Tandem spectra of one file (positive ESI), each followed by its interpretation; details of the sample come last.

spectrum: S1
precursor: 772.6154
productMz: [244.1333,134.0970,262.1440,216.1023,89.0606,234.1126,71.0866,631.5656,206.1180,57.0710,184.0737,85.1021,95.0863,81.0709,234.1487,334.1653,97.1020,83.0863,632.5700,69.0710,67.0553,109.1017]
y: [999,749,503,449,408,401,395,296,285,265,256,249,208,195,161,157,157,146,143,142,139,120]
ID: Best ion formula, uncertain: C40H86NO12+. The call may need more than this one scan. Eluted at 938 s.
Fragment ions: m/z 57.0710 C4H9+; m/z 67.0553 C5H7+; m/z 69.0710 C5H9+; m/z 71.0866 C5H11+; m/z 81.0709 C6H9+; m/z 83.0863 C6H11+; m/z 85.1021 C6H13+; m/z 89.0606 C4H9O2+; m/z 95.0863 C7H11+; m/z 97.1020 C7H13+; m/z 109.1017 C8H13+; m/z 184.0737 C9H12O4+•; m/z 206.1180 C12H16NO2+; m/z 216.1023 C13H14NO2+; m/z 234.1126 C13H16NO3+; m/z 234.1487 C14H20NO2+; m/z 244.1333 C15H18NO2+; m/z 262.1440 C15H20NO3+

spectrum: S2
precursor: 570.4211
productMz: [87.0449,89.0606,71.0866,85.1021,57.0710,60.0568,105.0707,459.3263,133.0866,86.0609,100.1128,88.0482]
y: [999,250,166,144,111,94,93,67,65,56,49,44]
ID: [M+NH4]+ of C28H56O10; a weak lead is CCCCCCCCCCOCCOCCOCCOCCOCCOCCOCCOCCOC(C)=O or something close to it. Eluted at 939 s.
Structure candidates for C28H56O10 [M+NH4]+, most likely first: CCCCCCCCCCOCCOCCOCCOCCOCCOCCOCCOCCOC(C)=O: 0.62; not listed: 0.38
Fragment ions: m/z 57.0710 C4H9+; m/z 71.0866 C5H11+; m/z 85.1021 C6H13+; m/z 87.0449 C4H7O2+; m/z 89.0606 C4H9O2+; m/z 105.0707 C8H9+; m/z 133.0866 C6H13O3+

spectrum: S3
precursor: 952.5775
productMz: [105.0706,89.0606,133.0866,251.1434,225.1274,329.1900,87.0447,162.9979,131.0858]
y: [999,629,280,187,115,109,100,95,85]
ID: Small ions: 133.0866 C6H13O3+, 131.0858 C10H11+, 105.0706 C8H9+, 89.0606 C4H9O2+, 87.0447 C4H7O2+. Possible markers: 133.0866 (polyethylene glycol unit), 89.0606 (polyethylene glycol unit). No formula scored well. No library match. Eluted at 934 s.

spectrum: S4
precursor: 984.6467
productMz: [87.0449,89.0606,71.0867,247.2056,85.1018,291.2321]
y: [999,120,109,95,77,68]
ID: Small ions: 89.0606 C4H9O2+, 87.0449 C4H7O2+, 85.1018 C6H13+, 71.0867 C5H11+. No formula scored well. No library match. Eluted at 950 s.

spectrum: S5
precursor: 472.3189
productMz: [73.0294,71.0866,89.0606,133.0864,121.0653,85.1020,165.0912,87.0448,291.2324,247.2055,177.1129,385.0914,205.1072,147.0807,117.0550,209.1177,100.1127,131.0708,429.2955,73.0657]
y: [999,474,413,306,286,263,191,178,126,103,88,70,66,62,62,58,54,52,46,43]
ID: Small ions: 117.0550 C5H9O3+, 100.1127 C6H14N+, 89.0606 C4H9O2+, 87.0448 C4H7O2+, 85.1020 C6H13+, 73.0294 C3H5O2+, 71.0866 C5H11+. Possible markers: 89.0606 (polyethylene glycol unit). Ranked ion formulas (unconfirmed): C25H47NO5P+, score 0.17. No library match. Eluted at 944 s.

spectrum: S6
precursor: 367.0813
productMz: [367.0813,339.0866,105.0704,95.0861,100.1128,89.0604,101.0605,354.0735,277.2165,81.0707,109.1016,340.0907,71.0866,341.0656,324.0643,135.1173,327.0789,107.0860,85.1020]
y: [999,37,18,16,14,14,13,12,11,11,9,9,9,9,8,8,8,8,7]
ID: Best ion formula, uncertain: C20H15O7+. This scan alone may not settle the call. Eluted at 944 s.

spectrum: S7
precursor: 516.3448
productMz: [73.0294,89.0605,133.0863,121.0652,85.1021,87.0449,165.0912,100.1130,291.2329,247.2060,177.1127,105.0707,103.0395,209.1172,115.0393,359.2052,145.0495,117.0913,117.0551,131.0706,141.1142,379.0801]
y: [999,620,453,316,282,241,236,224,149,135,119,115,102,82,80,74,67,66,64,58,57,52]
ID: Ranked ion formulas (unconfirmed): C27H51NO6P+, score 0.66. If right, neutral C27H50NO6P, [M+H]+. Under C27H51NO6P+: fragments: 291.2329 C19H31O2+, 247.2060 C17H27O+, 209.1172 C12H17O3+, 165.0912 C10H13O2+, 131.0706 C6H11O3+, 121.0652 C8H9O+, 117.0913 C6H13O2+, 117.0551 C5H9O3+, 115.0393 C5H7O3+, 105.0707 C8H9+, 103.0395 C4H7O3+, 100.1130 C6H14N+, 87.0449 C4H7O2+, 85.1021 C6H13+, 73.0294 C3H5O2+. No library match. Eluted at 935 s.

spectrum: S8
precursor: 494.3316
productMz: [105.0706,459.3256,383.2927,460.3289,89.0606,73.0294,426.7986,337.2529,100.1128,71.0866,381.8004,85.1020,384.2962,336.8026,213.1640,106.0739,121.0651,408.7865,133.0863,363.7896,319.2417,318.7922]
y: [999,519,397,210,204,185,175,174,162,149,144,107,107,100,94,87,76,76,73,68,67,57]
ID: Small ions: 105.0706 C8H9+, 100.1128 C6H14N+, 89.0606 C4H9O2+, 85.1020 C6H13+, 73.0294 C3H5O2+, 71.0866 C5H11+. Possible markers: 89.0606 (polyethylene glycol unit). No formula scored well. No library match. Eluted at 941 s.

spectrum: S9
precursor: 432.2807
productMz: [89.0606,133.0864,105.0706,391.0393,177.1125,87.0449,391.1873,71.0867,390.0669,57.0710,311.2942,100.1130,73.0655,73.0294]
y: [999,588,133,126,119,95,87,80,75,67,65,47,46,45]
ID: Likely Nonaethylene glycol, OCCOCCOCCOCCOCCOCCOCCOCCOCCO (C18H38O10, [M+NH4]+). Eluted at 948 s.
Structure candidates for C18H38O10 [M+NH4]+, most likely first: Nonaethylene glycol, OCCOCCOCCOCCOCCOCCOCCOCCOCCO: 0.83; not listed: 0.17
Fragment ions: m/z 57.0710 C4H9+; m/z 71.0867 C5H11+; m/z 73.0294 C3H5O2+; m/z 73.0655 C4H9O+; m/z 87.0449 C4H7O2+; m/z 89.0606 C4H9O2+ from *CCOCCO; m/z 105.0706 C8H9+; m/z 133.0864 C6H13O3+ from *CCOCCOCCO; m/z 177.1125 C8H17O4+ from *CCOCCOCCOCCO

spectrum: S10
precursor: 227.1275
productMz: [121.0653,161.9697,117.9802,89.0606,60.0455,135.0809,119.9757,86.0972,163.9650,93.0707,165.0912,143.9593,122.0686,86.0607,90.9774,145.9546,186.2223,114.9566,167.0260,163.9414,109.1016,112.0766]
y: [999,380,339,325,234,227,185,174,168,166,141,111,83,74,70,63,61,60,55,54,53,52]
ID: Small ions: 109.1016 C8H13+, 93.0707 C7H9+, 89.0606 C4H9O2+, 86.0972 C5H12N+, 60.0455 C2H6NO+. Possible markers: 89.0606 (polyethylene glycol unit), 86.0972 (leucine or isoleucine immonium). No formula scored well. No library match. Eluted at 936 s.

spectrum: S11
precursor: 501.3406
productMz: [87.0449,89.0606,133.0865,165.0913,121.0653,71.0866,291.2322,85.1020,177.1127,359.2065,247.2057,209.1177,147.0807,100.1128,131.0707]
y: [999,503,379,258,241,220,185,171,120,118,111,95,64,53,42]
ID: Ranked ion formulas (unconfirmed): C27H49O8+, score 0.56. If right, neutral C27H48O8, [M+H]+. Under C27H49O8+: fragment formulas: 359.2065 C18H31O7+, 291.2322 C19H31O2+, 247.2057 C17H27O+, 209.1177 C12H17O3+, 165.0913 C10H13O2+, 147.0807 C10H11O+, 131.0707 C6H11O3+, 121.0653 C8H9O+, 87.0449 C4H7O2+, 85.1020 C6H13+, 71.0866 C5H11+. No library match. Eluted at 951 s.

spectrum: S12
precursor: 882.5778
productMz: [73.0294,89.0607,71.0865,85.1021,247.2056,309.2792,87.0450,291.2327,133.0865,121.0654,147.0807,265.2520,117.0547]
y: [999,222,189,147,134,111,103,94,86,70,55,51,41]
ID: Small ions: 121.0654 C8H9O+, 89.0607 C4H9O2+, 87.0450 C4H7O2+, 85.1021 C6H13+, 73.0294 C3H5O2+, 71.0865 C5H11+. Possible markers: 89.0607 (polyethylene glycol unit). No formula scored well. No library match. Eluted at 948 s.

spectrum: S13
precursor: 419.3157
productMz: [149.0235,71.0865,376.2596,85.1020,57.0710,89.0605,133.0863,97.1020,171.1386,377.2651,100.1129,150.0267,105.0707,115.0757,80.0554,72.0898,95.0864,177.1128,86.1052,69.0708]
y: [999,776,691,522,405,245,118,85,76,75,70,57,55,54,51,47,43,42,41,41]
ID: Small ions: 105.0707 C8H9+, 100.1129 C6H14N+, 97.1020 C7H13+, 89.0605 C4H9O2+, 85.1020 C6H13+, 71.0865 C5H11+, 57.0710 C4H9+. Possible markers: 89.0605 (polyethylene glycol unit). No formula scored well. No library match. Eluted at 946 s.

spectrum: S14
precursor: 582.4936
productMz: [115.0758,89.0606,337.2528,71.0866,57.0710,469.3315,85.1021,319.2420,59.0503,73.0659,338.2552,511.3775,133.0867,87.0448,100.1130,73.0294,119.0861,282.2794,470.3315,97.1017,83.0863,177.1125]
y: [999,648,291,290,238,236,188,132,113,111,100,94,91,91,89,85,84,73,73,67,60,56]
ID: [M+NH4]+ of C31H64O8; a weak lead is CCCCCCCCCCCCCCCCCOCCOCCOCCOCCOCCOCCOCCO or something close to it. Eluted at 950 s.
Structure candidates for C31H64O8 [M+NH4]+, most likely first: CCCCCCCCCCCCCCCCCOCCOCCOCCOCCOCCOCCOCCO: 0.17; CCCCCCCCCCCCCCOCC(C)OCC(C)OCC(C)OCCOCCOCCOCCO: 0.08; CCCCCCCCCCCCCCCOCC(C)OCC(C)OCCOCCOCCOCCOCCO: 0.07; not listed: 0.68
Fragment ions: m/z 57.0710 C4H9+; m/z 59.0503 C3H7O+; m/z 71.0866 C5H11+; m/z 73.0294 C3H5O2+; m/z 73.0659 C4H9O+; m/z 83.0863 C6H11+; m/z 85.1021 C6H13+; m/z 87.0448 C4H7O2+; m/z 97.1017 C7H13+; m/z 115.0758 C6H11O2+; m/z 119.0861 C9H11+; m/z 282.2794 C18H36NO+

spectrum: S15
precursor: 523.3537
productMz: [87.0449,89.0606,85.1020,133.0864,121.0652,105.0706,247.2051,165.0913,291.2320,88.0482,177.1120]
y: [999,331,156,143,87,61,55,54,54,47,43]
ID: Small ions: 105.0706 C8H9+, 89.0606 C4H9O2+, 87.0449 C4H7O2+, 85.1020 C6H13+. Possible markers: 89.0606 (polyethylene glycol unit). No formula scored well. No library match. Eluted at 942 s.

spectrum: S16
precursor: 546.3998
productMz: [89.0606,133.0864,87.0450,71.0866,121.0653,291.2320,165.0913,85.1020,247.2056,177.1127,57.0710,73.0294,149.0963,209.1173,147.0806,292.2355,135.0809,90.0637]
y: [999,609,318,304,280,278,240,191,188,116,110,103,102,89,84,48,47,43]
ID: [M+NH4]+ of C29H52O8; a weak lead is CCCCCCCCCc1ccc(OCCOCCOCCOCCOCCOCCOCCO)cc1 or something close to it. Eluted at 942 s.
Structure candidates for C29H52O8 [M+NH4]+, most likely first: CCCCCCCCCc1ccc(OCCOCCOCCOCCOCCOCCOCCO)cc1: 0.22; CCCCCCC(C)(C)c1ccc(OCCOCCOCCOCCOCCOCCOCCO)cc1: 0.18; not listed: 0.60
Fragment ions: m/z 57.0710 C4H9+; m/z 71.0866 C5H11+; m/z 73.0294 C3H5O2+; m/z 85.1020 C6H13+; m/z 87.0450 C4H7O2+; m/z 121.0653 C8H9O+; m/z 135.0809 C9H11O+; m/z 147.0806 C10H11O+; m/z 149.0963 C10H13O+; m/z 165.0913 C10H13O2+; m/z 209.1173 C12H17O3+; m/z 247.2056 C17H27O+; m/z 291.2320 C19H31O2+

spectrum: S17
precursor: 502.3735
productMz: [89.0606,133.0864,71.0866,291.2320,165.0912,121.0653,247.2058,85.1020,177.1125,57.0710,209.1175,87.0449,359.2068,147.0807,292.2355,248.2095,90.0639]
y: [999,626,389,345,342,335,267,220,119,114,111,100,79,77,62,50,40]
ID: [M+NH4]+ of C27H48O7; a weak lead is CCCCCCCCCc1ccc(OCCOCCOCCOCCOCCOCCO)cc1 or something close to it. Eluted at 935 s.
Structure candidates for C27H48O7 [M+NH4]+, most likely first: CCCCCCCCCc1ccc(OCCOCCOCCOCCOCCOCCO)cc1: 0.40; CCCCCCC(C)(C)c1ccc(OCCOCCOCCOCCOCCOCCO)cc1: 0.15; CCCCCCCCCc1ccccc1OCCOCCOCCOCCOCCOCCO: 0.05; not listed: 0.40
Fragment ions: m/z 57.0710 C4H9+; m/z 71.0866 C5H11+; m/z 85.1020 C6H13+; m/z 87.0449 C4H7O2+; m/z 121.0653 C8H9O+; m/z 147.0807 C10H11O+; m/z 165.0912 C10H13O2+; m/z 209.1175 C12H17O3+; m/z 247.2058 C17H27O+; m/z 359.2068 C18H31O7+

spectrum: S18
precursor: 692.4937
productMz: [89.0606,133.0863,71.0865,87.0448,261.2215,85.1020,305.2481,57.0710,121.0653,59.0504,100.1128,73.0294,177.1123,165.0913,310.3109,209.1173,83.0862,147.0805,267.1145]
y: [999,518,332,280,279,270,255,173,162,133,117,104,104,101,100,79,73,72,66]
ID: Likely formula C36H66O11 ([M+NH4]+, ion C36H70NO11+). Eluted at 947 s.
Structure candidates for C36H66O11 [M+NH4]+, most likely first: CCCCCCCCCCc1ccc(OCCOCCOCCOCCOCCOCCOCCOCCOCCOCCO)cc1 (in silico): 0.07; CCCCCCCCCCc1ccccc1OCCOCCOCCOCCOCCOCCOCCOCCOCCOCCO: 0.05; not listed: 0.88
Fragment ions: m/z 57.0710 C4H9+; m/z 71.0865 C5H11+; m/z 73.0294 C3H5O2+; m/z 83.0862 C6H11+; m/z 85.1020 C6H13+; m/z 87.0448 C4H7O2+; m/z 89.0606 C4H9O2+; m/z 121.0653 C8H9O+; m/z 133.0863 C6H13O3+; m/z 147.0805 C10H11O+; m/z 165.0913 C10H13O2+; m/z 177.1123 C8H17O4+; m/z 209.1173 C12H17O3+; m/z 261.2215 C18H29O+; m/z 305.2481 C20H33O2+; m/z 310.3109 C20H40NO+

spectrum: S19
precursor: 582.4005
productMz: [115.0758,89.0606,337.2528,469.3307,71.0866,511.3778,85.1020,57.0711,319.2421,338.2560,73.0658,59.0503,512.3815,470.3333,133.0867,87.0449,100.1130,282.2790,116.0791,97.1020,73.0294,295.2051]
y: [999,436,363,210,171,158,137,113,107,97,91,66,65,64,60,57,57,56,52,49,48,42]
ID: Best ion formula, uncertain: C32H56NO8+. Another ion of the same compound would help confirm this. Eluted at 951 s.
Fragment ions: m/z 59.0503 C3H7O+; m/z 71.0866 C5H11+; m/z 73.0294 C3H5O2+; m/z 73.0658 C4H9O+; m/z 85.1020 C6H13+; m/z 87.0449 C4H7O2+; m/z 97.1020 C7H13+; m/z 115.0758 C6H11O2+; m/z 282.2790 C18H36NO+; m/z 295.2051 C21H27O+; m/z 319.2421 C24H31+; m/z 469.3307 C30H45O4+

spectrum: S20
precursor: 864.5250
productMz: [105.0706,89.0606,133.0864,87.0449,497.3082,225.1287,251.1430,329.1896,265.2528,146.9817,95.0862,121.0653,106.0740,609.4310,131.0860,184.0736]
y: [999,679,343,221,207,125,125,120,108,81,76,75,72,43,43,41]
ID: Small ions: 105.0706 C8H9+, 95.0862 C7H11+, 89.0606 C4H9O2+, 87.0449 C4H7O2+. Possible markers: 89.0606 (polyethylene glycol unit). No formula scored well. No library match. Eluted at 949 s.

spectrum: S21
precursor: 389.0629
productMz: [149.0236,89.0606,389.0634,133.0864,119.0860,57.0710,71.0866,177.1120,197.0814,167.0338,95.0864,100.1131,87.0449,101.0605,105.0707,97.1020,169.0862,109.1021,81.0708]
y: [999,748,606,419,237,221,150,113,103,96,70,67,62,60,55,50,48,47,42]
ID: Small ions: 119.0860 C9H11+, 105.0707 C8H9+, 101.0605 C5H9O2+, 100.1131 C6H14N+, 95.0864 C7H11+, 89.0606 C4H9O2+, 87.0449 C4H7O2+, 71.0866 C5H11+, 57.0710 C4H9+. Possible markers: 89.0606 (polyethylene glycol unit). Ranked ion formulas (unconfirmed): C15H18O10P+, score 0.31; C20H14NaO7+, score 0.21. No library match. Eluted at 936 s.

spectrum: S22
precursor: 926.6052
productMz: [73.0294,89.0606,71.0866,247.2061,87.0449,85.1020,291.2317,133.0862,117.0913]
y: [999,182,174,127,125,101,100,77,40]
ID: Small ions: 89.0606 C4H9O2+, 87.0449 C4H7O2+, 85.1020 C6H13+, 73.0294 C3H5O2+, 71.0866 C5H11+. Possible markers: 89.0606 (polyethylene glycol unit). No formula scored well. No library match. Eluted at 945 s.

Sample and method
Source: Fusarium fujikuroi
MS platform: Q Exactive
Sample metadata: material: culture extract; medium: low-nitrogen ICI medium (6 mM NH4NO3); treatment: unconditioned medium control
Data set: Fusarium
